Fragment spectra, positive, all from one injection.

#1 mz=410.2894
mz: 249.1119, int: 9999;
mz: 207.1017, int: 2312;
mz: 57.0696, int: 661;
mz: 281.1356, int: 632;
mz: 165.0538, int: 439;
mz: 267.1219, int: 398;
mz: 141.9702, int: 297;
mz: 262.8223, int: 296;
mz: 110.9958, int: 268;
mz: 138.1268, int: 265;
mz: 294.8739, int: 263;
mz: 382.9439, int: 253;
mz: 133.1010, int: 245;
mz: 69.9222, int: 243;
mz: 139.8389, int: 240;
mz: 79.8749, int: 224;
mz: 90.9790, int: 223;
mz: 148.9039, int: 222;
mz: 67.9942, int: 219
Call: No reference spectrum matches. Formula candidates: C23H40NO5+ (29% of fragment height). By mass alone: 57.0696 C4H9+. tR 1239 s.

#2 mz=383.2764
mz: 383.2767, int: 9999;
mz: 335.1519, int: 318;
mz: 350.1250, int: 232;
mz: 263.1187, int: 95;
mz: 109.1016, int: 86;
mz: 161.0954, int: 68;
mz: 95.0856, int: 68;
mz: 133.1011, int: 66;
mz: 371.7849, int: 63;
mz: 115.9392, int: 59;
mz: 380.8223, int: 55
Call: Best ion formula, uncertain: C20H40NaO5+. This ion alone may not settle the call. tR 1241 s.

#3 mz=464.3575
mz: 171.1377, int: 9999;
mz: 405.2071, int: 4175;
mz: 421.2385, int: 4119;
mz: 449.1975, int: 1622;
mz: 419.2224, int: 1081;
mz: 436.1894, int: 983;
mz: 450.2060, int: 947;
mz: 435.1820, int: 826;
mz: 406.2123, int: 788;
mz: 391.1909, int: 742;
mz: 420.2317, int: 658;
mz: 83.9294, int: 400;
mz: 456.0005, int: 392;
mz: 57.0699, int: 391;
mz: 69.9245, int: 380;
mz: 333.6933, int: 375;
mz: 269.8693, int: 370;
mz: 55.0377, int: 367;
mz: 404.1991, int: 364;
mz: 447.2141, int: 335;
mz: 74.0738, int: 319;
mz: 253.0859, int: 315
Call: [M+NH4]+ of C24H46O7; a weak lead is Tetraethylene glycol di(2-ethylhexanoate), CCCCC(CC)C(=O)OCCOCCOCCOCCOC(=O)C(CC)CCCC or something close to it. tR 1246 s.

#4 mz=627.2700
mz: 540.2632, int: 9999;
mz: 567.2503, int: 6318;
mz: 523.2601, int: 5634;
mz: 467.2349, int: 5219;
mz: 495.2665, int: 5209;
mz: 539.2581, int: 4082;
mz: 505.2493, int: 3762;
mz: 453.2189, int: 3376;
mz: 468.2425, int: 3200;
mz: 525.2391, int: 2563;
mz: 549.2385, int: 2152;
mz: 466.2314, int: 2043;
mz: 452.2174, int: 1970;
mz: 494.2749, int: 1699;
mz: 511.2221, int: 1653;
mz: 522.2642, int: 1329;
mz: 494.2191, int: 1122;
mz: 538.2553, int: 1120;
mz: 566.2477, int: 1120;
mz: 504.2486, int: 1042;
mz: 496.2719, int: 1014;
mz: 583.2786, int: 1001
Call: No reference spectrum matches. No formula scored well. Losses from the precursor: CO2 to 583.2786, C2H4O2 to 567.2503. tR 1247 s.

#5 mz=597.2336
mz: 521.2179, int: 9999 = C31H29N4O4+;
mz: 553.2438, int: 3315 = C32H33N4O5+;
mz: 522.2212, int: 2109;
mz: 554.2480, int: 778;
mz: 569.2386, int: 778 = C32H33N4O6+;
mz: 597.2308, int: 635 = precursor;
mz: 470.1942, int: 463;
mz: 525.2488, int: 440 = C31H33N4O4+;
mz: 523.1940, int: 424;
mz: 493.2221, int: 389;
mz: 439.2113, int: 301;
mz: 510.1852, int: 270;
mz: 570.2395, int: 233;
mz: 479.2051, int: 223;
mz: 506.1930, int: 223;
mz: 477.2278, int: 217;
mz: 579.2224, int: 186;
mz: 494.2309, int: 159;
mz: 438.2019, int: 141;
mz: 509.2486, int: 141;
mz: 402.1796, int: 117;
mz: 481.2564, int: 115
Call: Likely formula C33H32N4O7 ([M+H]+, ion C33H33N4O7+). tR 1248 s.
Ranked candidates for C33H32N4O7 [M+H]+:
CCC1(C)C(=O)c2cc3nc(cc4[nH]c(c5c6[nH]c(cc1n2)c(C)c6C(=O)OC5=O)C(CCC(=O)OC)C4C)C(C)=C3C=O (0.06)
CCC1(C)C(=O)c2cc3[nH]c4c(c5[nH]c(cc6nc(cc1n2)C(C=O)=C6C)C(C)C5CCC(=O)OC)C(=O)OC(=O)c4c3C (0.05)
something else (0.89)

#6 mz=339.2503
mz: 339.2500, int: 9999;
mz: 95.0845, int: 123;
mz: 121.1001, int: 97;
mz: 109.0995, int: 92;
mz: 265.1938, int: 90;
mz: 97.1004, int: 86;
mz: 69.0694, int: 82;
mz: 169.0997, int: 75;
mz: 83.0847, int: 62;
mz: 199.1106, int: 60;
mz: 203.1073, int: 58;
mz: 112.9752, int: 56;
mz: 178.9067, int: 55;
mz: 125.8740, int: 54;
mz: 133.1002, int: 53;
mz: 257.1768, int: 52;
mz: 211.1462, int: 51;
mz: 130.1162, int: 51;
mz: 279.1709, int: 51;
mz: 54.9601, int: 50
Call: [M+Na]+ of C18H36O4; a weak lead is 9,10-Dihydroxystearic acid, CCCCCCCCC(O)C(O)CCCCCCCC(=O)O or something close to it. tR 1248 s.

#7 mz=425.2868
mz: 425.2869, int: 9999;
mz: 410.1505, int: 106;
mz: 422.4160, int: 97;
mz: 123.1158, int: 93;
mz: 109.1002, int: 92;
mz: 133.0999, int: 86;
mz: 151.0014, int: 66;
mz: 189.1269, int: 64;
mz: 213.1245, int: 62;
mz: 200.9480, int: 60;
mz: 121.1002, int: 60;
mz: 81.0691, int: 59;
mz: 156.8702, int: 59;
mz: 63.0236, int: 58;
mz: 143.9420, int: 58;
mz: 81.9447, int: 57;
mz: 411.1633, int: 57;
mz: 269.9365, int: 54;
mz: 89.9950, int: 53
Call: Best ion formula, uncertain: C22H42NaO6+. tR 1253 s.

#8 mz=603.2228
mz: 498.2041, int: 9999;
mz: 527.2064, int: 8691 = C33H27N4O3+;
mz: 499.2122, int: 7240;
mz: 529.1843, int: 2157 = C32H25N4O4+;
mz: 520.2060, int: 1319;
mz: 482.2085, int: 1065;
mz: 484.1901, int: 994 = C33H26NO3+;
mz: 471.2182, int: 759 = C31H27N4O+;
mz: 444.2266, int: 749;
mz: 543.1993, int: 743;
mz: 526.1973, int: 712 = C30H28N3O6+;
mz: 528.1756, int: 648;
mz: 548.2010, int: 616;
mz: 483.1806, int: 586;
mz: 525.1880, int: 535;
mz: 497.1985, int: 528;
mz: 488.2182, int: 474;
mz: 472.2252, int: 442;
mz: 455.2201, int: 440;
mz: 500.2253, int: 401;
mz: 481.2038, int: 399;
mz: 544.2068, int: 317
Call: Best ion formula, uncertain: C35H31N4O6+. tR 1255 s.
Ranked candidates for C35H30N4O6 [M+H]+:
C=CC1=C(C)C2=NC1=CC1=C(C)C3=C(O)C(O)(C(=O)OC)C(=C4N=C(C=c5[nH]c(c(C=C)c5C)=C2)C(C)=C4C=CC(=O)O)C3=N1 (0.46)
something else (0.54)

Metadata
Source given for the study: environmental samples
Mass spectrometer: Q Exactive
Preparation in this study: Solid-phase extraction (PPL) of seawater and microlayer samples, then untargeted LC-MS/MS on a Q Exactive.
Material: dissolved organic matter
Extract: solid-phase extraction (PPL)
Setting: seaspray mesocosm
Dataset: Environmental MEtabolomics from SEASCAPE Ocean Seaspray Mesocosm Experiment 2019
